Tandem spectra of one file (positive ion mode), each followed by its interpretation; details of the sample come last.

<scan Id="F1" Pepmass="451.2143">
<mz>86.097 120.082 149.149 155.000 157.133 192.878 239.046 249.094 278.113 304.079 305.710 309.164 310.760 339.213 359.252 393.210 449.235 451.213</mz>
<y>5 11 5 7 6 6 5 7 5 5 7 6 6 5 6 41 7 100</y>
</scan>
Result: By mass alone: 86.097 C5H12N+. RT = 192 s

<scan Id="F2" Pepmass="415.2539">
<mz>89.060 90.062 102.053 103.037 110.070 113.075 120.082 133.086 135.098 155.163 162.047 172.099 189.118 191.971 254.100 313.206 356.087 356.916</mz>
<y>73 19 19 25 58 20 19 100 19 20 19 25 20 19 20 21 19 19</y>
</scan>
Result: By mass alone: 89.060 C4H9O2+. RT = 188 s

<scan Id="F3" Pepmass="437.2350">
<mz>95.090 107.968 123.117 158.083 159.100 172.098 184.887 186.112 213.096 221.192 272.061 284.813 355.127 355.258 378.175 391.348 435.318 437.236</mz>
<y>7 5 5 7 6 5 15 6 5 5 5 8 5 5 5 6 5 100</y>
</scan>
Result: No annotation. RT = 578 s

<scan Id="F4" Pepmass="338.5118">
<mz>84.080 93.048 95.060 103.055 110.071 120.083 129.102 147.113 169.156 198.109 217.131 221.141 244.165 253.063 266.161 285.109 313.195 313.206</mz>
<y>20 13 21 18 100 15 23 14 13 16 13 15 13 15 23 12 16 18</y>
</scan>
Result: By mass alone: 84.080 C5H10N+. RT = 254 s

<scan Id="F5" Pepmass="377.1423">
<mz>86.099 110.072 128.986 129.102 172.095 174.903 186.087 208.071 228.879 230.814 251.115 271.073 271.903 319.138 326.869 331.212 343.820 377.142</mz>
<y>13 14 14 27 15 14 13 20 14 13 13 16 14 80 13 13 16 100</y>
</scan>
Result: Tentative composition C17H21N4O6+. This scan alone may not settle the call. RT = 175 s

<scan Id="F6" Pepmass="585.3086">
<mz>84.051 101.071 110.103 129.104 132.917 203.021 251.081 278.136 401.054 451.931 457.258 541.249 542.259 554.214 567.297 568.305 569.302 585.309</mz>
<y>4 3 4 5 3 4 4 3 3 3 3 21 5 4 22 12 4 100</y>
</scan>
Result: Precursor loses H2O to 567.297. By mass alone: 129.104 C6H13N2O+, 101.071 C4H9N2O+. Candidate ion formulas, none certain: C37H42N2NaO3+ (71% of fragment height); C34H41N4O5+ (71% of fragment height). RT = 199 s

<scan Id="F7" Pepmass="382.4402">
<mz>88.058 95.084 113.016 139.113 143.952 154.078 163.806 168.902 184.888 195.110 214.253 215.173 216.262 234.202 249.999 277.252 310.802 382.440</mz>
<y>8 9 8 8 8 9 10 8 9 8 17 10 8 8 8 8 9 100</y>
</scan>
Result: Tentative composition C26H56N+. RT = 513 s

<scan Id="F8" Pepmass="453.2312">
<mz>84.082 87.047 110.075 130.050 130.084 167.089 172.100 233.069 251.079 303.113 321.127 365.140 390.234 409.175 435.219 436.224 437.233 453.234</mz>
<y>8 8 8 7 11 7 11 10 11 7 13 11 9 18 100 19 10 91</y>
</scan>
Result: Precursor loses H2O to 435.219. By mass alone: 84.082 C5H10N+. RT = 182 s

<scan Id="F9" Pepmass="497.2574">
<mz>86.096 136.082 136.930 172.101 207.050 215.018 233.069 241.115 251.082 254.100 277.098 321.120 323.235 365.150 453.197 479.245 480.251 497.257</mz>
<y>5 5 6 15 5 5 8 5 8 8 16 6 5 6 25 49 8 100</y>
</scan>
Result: Tentative composition C23H37N4O8+. This ion alone may not settle the call. RT = 188 s.
Peaks:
  497.257 C23H37N4O8+ (precursor)
  479.245 C23H35N4O7+ (loss of H2O)
  453.197 C20H29N4O8+ (loss of C3H8)
  365.150 C21H21N2O4+ (loss of C2H16N2O4)
  323.235 C18H31N2O3+ (loss of C5H6N2O5)
  321.120 C14H17N4O5+ (loss of C9H20O3)
  251.082 C15H11N2O2+
  241.115 C6H17N4O6+
  86.096 C5H12N+

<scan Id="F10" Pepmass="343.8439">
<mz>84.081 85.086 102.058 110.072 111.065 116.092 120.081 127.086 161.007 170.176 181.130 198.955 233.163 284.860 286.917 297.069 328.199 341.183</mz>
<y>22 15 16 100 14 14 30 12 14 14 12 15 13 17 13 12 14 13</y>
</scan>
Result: By mass alone: 84.081 C5H10N+. RT = 213 s

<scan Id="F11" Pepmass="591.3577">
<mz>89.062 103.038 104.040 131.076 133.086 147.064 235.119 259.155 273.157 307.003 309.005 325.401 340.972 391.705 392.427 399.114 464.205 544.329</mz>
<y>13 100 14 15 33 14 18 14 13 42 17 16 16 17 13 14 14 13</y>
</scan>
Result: By mass alone: 103.038 C4H7O3+. RT = 210 s

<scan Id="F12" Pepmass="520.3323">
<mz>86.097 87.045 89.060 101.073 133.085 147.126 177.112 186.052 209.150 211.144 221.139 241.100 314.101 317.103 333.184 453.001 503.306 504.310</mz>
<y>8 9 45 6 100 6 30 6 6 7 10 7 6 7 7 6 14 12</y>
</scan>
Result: [M+NH4]+ of C22H46O12, probably undecaethylene glycol, OCCOCCOCCOCCOCCOCCOCCOCCOCCOCCOCCO. RT = 201 s.
Possible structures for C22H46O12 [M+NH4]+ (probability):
  undecaethylene glycol, OCCOCCOCCOCCOCCOCCOCCOCCOCCOCCOCCO (83%)
  CCOC(O)COCCOCCOCCOCCOCCOCCOCCOCCOCCO (10%)
  something else (7%)
Peaks:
  503.306 C22H47O12+ (loss of NH3)
  221.139 C10H21O5+
  177.112 C8H17O4+
  133.085 C6H13O3+
  89.060 C4H9O2+
  87.045 C4H7O2+

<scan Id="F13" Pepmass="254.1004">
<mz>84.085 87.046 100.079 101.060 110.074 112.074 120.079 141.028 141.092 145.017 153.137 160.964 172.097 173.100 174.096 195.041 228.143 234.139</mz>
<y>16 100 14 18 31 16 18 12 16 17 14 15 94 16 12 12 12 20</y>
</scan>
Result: By mass alone: 87.046 C4H7O2+. Candidate ion formulas, none certain: C12H16NO5+ (45% of fragment height). RT = 189 s

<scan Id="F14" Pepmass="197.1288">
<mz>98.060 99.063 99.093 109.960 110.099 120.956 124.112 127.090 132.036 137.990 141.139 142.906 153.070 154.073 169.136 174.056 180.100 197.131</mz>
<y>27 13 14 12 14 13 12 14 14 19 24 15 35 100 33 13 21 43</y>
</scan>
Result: Tentative composition C10H17N2O2+. Some main peaks are unassigned, so the spectrum may be mixed. RT = 147 s

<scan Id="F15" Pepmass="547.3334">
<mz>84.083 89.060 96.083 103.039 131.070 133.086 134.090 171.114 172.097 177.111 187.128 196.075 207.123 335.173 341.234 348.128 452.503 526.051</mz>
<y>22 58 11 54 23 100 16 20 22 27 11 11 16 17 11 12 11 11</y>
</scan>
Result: By mass alone: 96.083 C6H10N+, 89.060 C4H9O2+, 84.083 C5H10N+. RT = 205 s

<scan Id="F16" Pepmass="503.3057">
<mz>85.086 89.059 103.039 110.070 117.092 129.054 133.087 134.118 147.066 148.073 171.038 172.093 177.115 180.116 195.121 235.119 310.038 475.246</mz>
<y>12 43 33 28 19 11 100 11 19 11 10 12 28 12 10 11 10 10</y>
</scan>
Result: [M+H]+ of C22H46O12, probably undecaethylene glycol, OCCOCCOCCOCCOCCOCCOCCOCCOCCOCCOCCO. RT = 200 s.
Possible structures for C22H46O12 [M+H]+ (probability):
  undecaethylene glycol, OCCOCCOCCOCCOCCOCCOCCOCCOCCOCCOCCO (85%)
  something else (15%)
Peaks:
  235.119 C10H19O6+
  195.121 C8H19O5+
  147.066 C6H11O4+
  133.087 C6H13O3+
  129.054 C6H9O3+
  117.092 C6H13O2+
  103.039 C4H7O3+
  89.059 C4H9O2+

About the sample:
Instrument: maXis
Sample metadata: run type: blank
Project: Cave Bacteria Metabolic Profiling
